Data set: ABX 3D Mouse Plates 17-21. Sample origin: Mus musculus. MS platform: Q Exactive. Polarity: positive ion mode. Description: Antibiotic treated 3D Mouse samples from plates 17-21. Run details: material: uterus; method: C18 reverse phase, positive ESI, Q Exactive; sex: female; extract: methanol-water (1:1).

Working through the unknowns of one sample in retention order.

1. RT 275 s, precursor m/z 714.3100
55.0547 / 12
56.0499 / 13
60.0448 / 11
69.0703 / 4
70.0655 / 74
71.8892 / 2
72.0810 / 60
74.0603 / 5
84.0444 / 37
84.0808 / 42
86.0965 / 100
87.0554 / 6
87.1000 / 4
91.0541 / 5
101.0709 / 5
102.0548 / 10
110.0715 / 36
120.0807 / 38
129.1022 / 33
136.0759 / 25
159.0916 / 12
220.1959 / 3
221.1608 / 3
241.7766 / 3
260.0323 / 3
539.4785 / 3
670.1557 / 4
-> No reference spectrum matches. Formula: undetermined. Low-mass fragments fit 159.0916 C10H11N2+, 136.0759 C8H10NO+, 129.1022 C6H13N2O+, 120.0807 C8H10N+, 110.0715 C5H8N3+, 102.0548 C4H8NO2+, 101.0709 C4H9N2O+, 87.0554 C3H7N2O+, 86.0965 C5H12N+, 84.0808 C5H10N+, 84.0444 C4H6NO+, 74.0603 C3H8NO+, 72.0810 C4H10N+, 70.0655 C4H8N+, 60.0448 C2H6NO+, 56.0499 C3H6N+, 55.0547 C4H7+.

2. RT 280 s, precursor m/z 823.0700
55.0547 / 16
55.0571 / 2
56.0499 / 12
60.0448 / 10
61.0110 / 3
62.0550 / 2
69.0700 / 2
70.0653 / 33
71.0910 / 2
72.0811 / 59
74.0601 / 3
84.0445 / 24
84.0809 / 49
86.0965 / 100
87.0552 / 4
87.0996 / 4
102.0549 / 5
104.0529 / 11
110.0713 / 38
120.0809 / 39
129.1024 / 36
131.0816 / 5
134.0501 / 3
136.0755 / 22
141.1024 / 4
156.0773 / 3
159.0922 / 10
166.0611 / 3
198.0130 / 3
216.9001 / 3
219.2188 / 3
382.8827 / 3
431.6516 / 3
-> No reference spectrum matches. Formula: undetermined. Low-mass fragments fit 159.0922 C10H11N2+, 136.0755 C8H10NO+, 129.1024 C6H13N2O+, 120.0809 C8H10N+, 110.0713 C5H8N3+, 86.0965 C5H12N+, 84.0809 C5H10N+, 84.0445 C4H6NO+, 72.0811 C4H10N+, 70.0653 C4H8N+, 60.0448 C2H6NO+, 56.0499 C3H6N+, 55.0547 C4H7+.

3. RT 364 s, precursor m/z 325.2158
67.0541 / 5 C5H7+
79.0546 / 8 C6H7+
81.0701 / 11 C6H9+
93.0701 / 9 C7H9+
117.0699 / 6 C9H9+
131.0858 / 7 C10H11+ (loss of C12H18O2)
135.1175 / 6 C10H15+ (loss of C12H14O2)
145.1004 / 9 C11H13+ (loss of C11H16O2)
155.0861 / 6 C12H11+ (loss of C10H18O2)
157.1006 / 7 C12H13+ (loss of C10H16O2)
169.1017 / 6 C13H13+ (loss of C9H16O2)
171.1174 / 5 C13H15+ (loss of C9H14O2)
173.1323 / 7 C13H17+ (loss of C9H12O2)
197.1327 / 7 C15H17+ (loss of C7H12O2)
215.1057 / 6
223.1108 / 6 C16H15O+ (loss of C6H14O)
233.8995 / 7
238.8795 / 8
243.8846 / 6
261.8951 / 24
265.1966 / 7
307.2045 / 9 C22H27O+ (loss of H2O)
325.2161 / 100 precursor
-> Composition C22H29O2+; not identified further.

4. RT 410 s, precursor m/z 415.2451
66.8946 / 6
114.1354 / 8
184.0740 / 14
287.1624 / 47 C16H24NaO3+ (loss of C7H12O2)
415.2470 / 100 precursor
-> Tentative composition C23H36NaO5+.

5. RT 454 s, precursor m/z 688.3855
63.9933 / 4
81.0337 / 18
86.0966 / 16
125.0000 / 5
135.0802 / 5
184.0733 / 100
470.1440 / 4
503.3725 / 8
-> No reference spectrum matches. Ranked ion formulas (unconfirmed): C41H54NO8+ (score 0.18, explains 79%). Low-mass fragments fit 135.0802 C9H11O+, 86.0966 C5H12N+, 81.0337 C5H5O+.

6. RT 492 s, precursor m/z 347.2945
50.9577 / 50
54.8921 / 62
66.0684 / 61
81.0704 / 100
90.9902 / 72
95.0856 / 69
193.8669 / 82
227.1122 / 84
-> Tentative composition C23H39O2+.

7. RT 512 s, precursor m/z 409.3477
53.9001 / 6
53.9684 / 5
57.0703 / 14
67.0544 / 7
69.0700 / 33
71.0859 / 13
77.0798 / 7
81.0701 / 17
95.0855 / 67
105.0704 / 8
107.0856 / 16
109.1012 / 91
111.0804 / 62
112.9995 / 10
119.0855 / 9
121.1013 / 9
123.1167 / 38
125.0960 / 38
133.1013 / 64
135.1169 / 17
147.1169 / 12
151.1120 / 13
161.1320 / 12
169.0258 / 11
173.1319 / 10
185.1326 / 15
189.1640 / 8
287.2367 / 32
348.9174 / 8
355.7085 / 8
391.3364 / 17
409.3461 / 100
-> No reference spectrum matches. Ranked ion formulas (unconfirmed): C29H45O+ (score 0.86, explains 97%). If C29H45O+: fragments: 391.3364 C29H43+, 287.2367 C20H31O+, 189.1640 C14H21+, 185.1326 C14H17+, 173.1319 C13H17+, 161.1320 C12H17+, 151.1120 C10H15O+, 147.1169 C11H15+, 135.1169 C10H15+, 133.1013 C10H13+, 125.0960 C8H13O+, 123.1167 C9H15+, 121.1013 C9H13+, 119.0855 C9H11+, 111.0804 C7H11O+, 109.1012 C8H13+, 107.0856 C8H11+, 105.0704 C8H9+, 95.0855 C7H11+, 81.0701 C6H9+, 71.0859 C5H11+, 69.0700 C5H9+, 67.0544 C5H7+, 57.0703 C4H9+. Losses from the precursor: H2O to 391.3364.

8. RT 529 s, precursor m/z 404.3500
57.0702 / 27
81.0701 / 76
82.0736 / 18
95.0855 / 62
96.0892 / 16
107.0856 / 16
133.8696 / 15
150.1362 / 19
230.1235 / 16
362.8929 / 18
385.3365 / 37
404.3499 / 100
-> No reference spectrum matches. Formula: undetermined. Low-mass fragments fit 107.0856 C8H11+, 95.0855 C7H11+, 81.0701 C6H9+, 57.0702 C4H9+.
